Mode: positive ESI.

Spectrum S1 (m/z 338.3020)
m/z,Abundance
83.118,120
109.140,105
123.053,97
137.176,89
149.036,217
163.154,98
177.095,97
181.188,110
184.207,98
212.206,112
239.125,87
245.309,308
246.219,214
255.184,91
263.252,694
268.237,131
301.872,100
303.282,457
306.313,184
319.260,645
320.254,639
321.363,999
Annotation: Best ion formula, uncertain: C19H41NNaO2+. This ion alone may not settle the call. Eluted at 509 s.

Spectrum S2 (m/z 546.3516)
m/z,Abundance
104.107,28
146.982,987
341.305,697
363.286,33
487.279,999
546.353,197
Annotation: Probably LPC 18:0, C26H54NO7P, as [M+Na]+. Eluted at 516 s.
Fragment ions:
- m/z 546.353 C26H54NNaO7P+ (precursor)
- m/z 487.279 C23H45NaO7P+
- m/z 341.305 C21H41O3+
- m/z 146.982 C2H5NaO4P+

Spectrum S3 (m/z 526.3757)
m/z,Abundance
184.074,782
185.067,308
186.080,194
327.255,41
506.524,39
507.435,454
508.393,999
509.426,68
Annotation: Best ion formula, uncertain: C26H55NO7P+. The selected precursor is its M+2 isotope peak. Eluted at 522 s.

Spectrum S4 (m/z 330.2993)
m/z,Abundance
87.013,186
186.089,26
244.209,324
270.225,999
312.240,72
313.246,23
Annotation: Best ion formula, uncertain: C19H40NO3+. Much of the strong signal is not assigned to this ion. Eluted at 521 s.

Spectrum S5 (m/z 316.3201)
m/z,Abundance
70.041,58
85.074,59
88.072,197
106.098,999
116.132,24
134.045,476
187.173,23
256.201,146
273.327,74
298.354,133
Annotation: Best ion formula, uncertain: C19H42NO2+. Eluted at 525 s.

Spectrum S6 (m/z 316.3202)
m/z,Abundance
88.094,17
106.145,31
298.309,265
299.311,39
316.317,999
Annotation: Candidate ion formulas, none certain: C19H42NO2+ (score 0.91, explains 47%). Top candidate: [M+H]+ of C19H41NO2. Neutral losses: H2O to 298.309. Eluted at 503 s.

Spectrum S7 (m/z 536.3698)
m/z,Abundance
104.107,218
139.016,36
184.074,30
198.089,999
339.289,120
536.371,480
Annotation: Probably LPC 19:1 or its isomer PC O-19:1, C27H54NO7P, as [M+H]+. Eluted at 522 s.
Fragment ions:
- m/z 536.371 C27H55NO7P+ (precursor)
- m/z 339.289 C21H39O3+
- m/z 198.089 C6H17NO4P+
- m/z 104.107 C5H14NO+

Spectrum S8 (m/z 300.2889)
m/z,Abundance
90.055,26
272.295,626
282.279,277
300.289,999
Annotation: Likely formula C18H37NO2 ([M+H]+, ion C18H38NO2+). Eluted at 515 s.
Fragment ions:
- m/z 300.289 C18H38NO2+ (precursor)
- m/z 282.279 C18H36NO+
- m/z 272.295 C17H38NO+
- m/z 90.055 C3H8NO2+

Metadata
Organism: Homo sapiens
Preparation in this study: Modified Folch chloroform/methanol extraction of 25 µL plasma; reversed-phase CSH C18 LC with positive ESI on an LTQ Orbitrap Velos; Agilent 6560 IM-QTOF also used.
Extract: modified Folch chloroform/methanol
Material: plasma
Method: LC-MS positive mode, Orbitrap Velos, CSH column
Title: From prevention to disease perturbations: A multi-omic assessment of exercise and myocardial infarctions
